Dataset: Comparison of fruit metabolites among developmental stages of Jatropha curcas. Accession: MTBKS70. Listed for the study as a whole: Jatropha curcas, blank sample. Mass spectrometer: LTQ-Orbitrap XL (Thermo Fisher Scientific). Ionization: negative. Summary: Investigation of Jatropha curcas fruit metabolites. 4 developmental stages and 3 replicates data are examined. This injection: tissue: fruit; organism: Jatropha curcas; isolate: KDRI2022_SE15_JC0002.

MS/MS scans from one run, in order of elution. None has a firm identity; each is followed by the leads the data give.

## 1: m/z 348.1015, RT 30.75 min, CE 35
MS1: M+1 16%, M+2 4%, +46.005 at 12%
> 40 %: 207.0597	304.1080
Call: [M-H]- of C16H19N3O4S; probably Ampicillin, CC1(C)SC2C(NC(=O)C(N)c3ccccc3)C(=O)N2C1C(=O)O or a near isomer. Estimated probability 0.73.
Candidates for C16H19N3O4S [M-H]-, with the chance of each: Ampicillin, CC1(C)SC2C(NC(=O)C(N)c3ccccc3)C(=O)N2C1C(=O)O: 0.73; Penicillin T, CC1(C)SC2C(NC(=O)Cc3ccc(N)cc3)C(=O)N2C1C(=O)O: 0.04; other: 0.23

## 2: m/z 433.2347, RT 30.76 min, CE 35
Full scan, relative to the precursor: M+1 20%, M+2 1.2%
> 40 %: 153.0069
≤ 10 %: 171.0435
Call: Best ion formula, uncertain: C21H38O7P-. This scan alone may not settle the call. Some main peaks are unassigned, so the spectrum may be mixed.

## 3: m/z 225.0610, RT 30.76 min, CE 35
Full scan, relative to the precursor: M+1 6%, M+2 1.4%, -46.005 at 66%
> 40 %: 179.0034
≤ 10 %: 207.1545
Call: Best ion formula, uncertain: C7H13O8-. This scan alone may not settle the call. Some main peaks are unassigned, so the spectrum may be mixed.

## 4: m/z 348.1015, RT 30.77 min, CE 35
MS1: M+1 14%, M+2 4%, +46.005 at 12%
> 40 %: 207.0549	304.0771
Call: [M-H]- of C16H19N3O4S; a weak lead is Ampicillin, CC1(C)SC2C(NC(=O)C(N)c3ccccc3)C(=O)N2C1C(=O)O or something close to it. This scan alone may not settle the call. Estimated probability 0.68.
Candidates for C16H19N3O4S [M-H]-, with the chance of each: Ampicillin, CC1(C)SC2C(NC(=O)C(N)c3ccccc3)C(=O)N2C1C(=O)O: 0.68; Penicillin T, CC1(C)SC2C(NC(=O)Cc3ccc(N)cc3)C(=O)N2C1C(=O)O: 0.03; other: 0.29

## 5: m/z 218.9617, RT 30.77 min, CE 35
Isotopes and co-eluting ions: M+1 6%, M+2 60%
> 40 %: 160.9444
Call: Best ion formula, uncertain: C8H5Cl2O3-. This scan alone may not settle the call. Some main peaks are unassigned, so the spectrum may be mixed.

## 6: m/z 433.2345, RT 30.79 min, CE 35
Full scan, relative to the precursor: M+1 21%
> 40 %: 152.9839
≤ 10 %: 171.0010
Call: Best ion formula, uncertain: C21H38O7P-. This scan alone may not settle the call.

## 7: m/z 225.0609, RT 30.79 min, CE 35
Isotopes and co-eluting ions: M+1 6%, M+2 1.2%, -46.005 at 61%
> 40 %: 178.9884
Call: Best ion formula, uncertain: C7H13O8-. This scan alone may not settle the call. Some main peaks are unassigned, so the spectrum may be mixed.

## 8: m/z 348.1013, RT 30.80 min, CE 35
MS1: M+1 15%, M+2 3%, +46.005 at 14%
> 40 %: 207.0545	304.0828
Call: [M-H]- of C16H19N3O4S; a weak lead is Ampicillin, CC1(C)SC2C(NC(=O)C(N)c3ccccc3)C(=O)N2C1C(=O)O or something close to it. This scan alone may not settle the call. Estimated probability 0.54.
Candidates for C16H19N3O4S [M-H]-, with the chance of each: Ampicillin, CC1(C)SC2C(NC(=O)C(N)c3ccccc3)C(=O)N2C1C(=O)O: 0.54; Penicillin T, CC1(C)SC2C(NC(=O)Cc3ccc(N)cc3)C(=O)N2C1C(=O)O: 0.04; other: 0.42

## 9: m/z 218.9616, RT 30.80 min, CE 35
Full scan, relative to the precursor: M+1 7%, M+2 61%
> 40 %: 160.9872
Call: Best ion formula, uncertain: C8H5Cl2O3-. This scan alone may not settle the call. Some main peaks are unassigned, so the spectrum may be mixed.

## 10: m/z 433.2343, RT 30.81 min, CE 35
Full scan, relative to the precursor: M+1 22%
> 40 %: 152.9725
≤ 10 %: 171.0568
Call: Best ion formula, uncertain: C21H38O7P-. This scan alone may not settle the call. Some main peaks are unassigned, so the spectrum may be mixed.

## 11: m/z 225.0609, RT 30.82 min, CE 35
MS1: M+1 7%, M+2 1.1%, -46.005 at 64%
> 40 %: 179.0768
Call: Best ion formula, uncertain: C7H13O8-. This scan alone may not settle the call. Some main peaks are unassigned, so the spectrum may be mixed.

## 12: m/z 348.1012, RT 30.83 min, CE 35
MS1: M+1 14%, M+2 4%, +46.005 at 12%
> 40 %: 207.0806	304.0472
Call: Best ion formula, uncertain: C16H18N3O4S-. This scan alone may not settle the call.

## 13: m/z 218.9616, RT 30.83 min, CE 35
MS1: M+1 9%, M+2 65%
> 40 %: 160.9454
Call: Best ion formula, uncertain: C8H5Cl2O3-. This scan alone may not settle the call. Some main peaks are unassigned, so the spectrum may be mixed.

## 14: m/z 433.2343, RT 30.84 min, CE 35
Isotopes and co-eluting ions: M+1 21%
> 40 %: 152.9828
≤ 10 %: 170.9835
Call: Best ion formula, uncertain: C21H38O7P-. This scan alone may not settle the call.

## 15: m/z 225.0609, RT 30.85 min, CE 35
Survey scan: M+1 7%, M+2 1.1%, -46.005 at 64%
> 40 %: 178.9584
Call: Best ion formula, uncertain: C7H13O8-. Some main peaks are unassigned, so the spectrum may be mixed.

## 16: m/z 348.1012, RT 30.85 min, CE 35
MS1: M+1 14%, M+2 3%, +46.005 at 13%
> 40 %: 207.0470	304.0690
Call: [M-H]- of C16H19N3O4S; a weak lead is Ampicillin, CC1(C)SC2C(NC(=O)C(N)c3ccccc3)C(=O)N2C1C(=O)O or something close to it. This scan alone may not settle the call. Estimated probability 0.54.
Candidates for C16H19N3O4S [M-H]-, with the chance of each: Ampicillin, CC1(C)SC2C(NC(=O)C(N)c3ccccc3)C(=O)N2C1C(=O)O: 0.54; Penicillin T, CC1(C)SC2C(NC(=O)Cc3ccc(N)cc3)C(=O)N2C1C(=O)O: 0.04; other: 0.42

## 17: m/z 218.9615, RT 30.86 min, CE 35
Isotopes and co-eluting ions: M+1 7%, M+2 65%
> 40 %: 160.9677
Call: The ion is C8H5Cl2O3-. This scan alone may not settle the call. Some main peaks are unassigned, so the spectrum may be mixed.

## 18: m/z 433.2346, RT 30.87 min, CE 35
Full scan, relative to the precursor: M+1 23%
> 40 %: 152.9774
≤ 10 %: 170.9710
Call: Best ion formula, uncertain: C21H38O7P-. This scan alone may not settle the call. Some main peaks are unassigned, so the spectrum may be mixed.

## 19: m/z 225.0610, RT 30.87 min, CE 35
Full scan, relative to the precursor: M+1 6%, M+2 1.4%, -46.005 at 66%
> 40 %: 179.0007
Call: Best ion formula, uncertain: C7H13O8-. This scan alone may not settle the call. Some main peaks are unassigned, so the spectrum may be mixed.

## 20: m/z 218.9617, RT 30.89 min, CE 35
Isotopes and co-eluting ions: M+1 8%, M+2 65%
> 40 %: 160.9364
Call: Best ion formula, uncertain: C8H5Cl2O3-. This scan alone may not settle the call. Some main peaks are unassigned, so the spectrum may be mixed.

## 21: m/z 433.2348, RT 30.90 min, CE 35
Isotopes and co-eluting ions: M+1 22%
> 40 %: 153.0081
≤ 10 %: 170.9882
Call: Best ion formula, uncertain: C21H38O7P-. This scan alone may not settle the call. Some main peaks are unassigned, so the spectrum may be mixed.

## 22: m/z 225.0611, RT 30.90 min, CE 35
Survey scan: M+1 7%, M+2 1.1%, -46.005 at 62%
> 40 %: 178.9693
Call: Best ion formula, uncertain: C7H13O8-. This scan alone may not settle the call. Some main peaks are unassigned, so the spectrum may be mixed.

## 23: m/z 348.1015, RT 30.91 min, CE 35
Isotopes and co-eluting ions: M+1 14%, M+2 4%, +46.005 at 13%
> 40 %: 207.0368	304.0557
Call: [M-H]- of C16H19N3O4S; a weak lead is Ampicillin, CC1(C)SC2C(NC(=O)C(N)c3ccccc3)C(=O)N2C1C(=O)O or something close to it. This scan alone may not settle the call. Estimated probability 0.68.
Candidates for C16H19N3O4S [M-H]-, with the chance of each: Ampicillin, CC1(C)SC2C(NC(=O)C(N)c3ccccc3)C(=O)N2C1C(=O)O: 0.68; Penicillin T, CC1(C)SC2C(NC(=O)Cc3ccc(N)cc3)C(=O)N2C1C(=O)O: 0.03; other: 0.29

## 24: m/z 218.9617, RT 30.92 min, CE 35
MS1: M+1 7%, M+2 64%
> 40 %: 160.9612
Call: The ion is C8H5Cl2O3-. This scan alone may not settle the call. Some main peaks are unassigned, so the spectrum may be mixed.

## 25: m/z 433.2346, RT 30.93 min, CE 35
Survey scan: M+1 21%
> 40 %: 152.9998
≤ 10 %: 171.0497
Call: Best ion formula, uncertain: C21H38O7P-. This scan alone may not settle the call. Some main peaks are unassigned, so the spectrum may be mixed.

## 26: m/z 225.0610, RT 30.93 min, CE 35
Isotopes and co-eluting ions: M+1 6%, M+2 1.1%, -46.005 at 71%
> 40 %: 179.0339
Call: Best ion formula, uncertain: C7H13O8-. This scan alone may not settle the call. Some main peaks are unassigned, so the spectrum may be mixed.

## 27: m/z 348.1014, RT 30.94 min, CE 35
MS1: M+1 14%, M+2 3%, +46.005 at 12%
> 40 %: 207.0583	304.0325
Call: [M-H]- of C16H19N3O4S; a weak lead is Ampicillin, CC1(C)SC2C(NC(=O)C(N)c3ccccc3)C(=O)N2C1C(=O)O or something close to it. This scan alone may not settle the call. Estimated probability 0.54.
Candidates for C16H19N3O4S [M-H]-, with the chance of each: Ampicillin, CC1(C)SC2C(NC(=O)C(N)c3ccccc3)C(=O)N2C1C(=O)O: 0.54; Penicillin T, CC1(C)SC2C(NC(=O)Cc3ccc(N)cc3)C(=O)N2C1C(=O)O: 0.04; other: 0.42

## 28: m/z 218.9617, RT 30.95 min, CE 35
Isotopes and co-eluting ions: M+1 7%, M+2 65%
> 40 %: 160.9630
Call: The ion is C8H5Cl2O3-. This scan alone may not settle the call. Some main peaks are unassigned, so the spectrum may be mixed.

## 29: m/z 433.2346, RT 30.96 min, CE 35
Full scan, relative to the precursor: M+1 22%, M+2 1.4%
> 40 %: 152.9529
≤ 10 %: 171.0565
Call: Best ion formula, uncertain: C21H38O7P-. This scan alone may not settle the call. Some main peaks are unassigned, so the spectrum may be mixed.
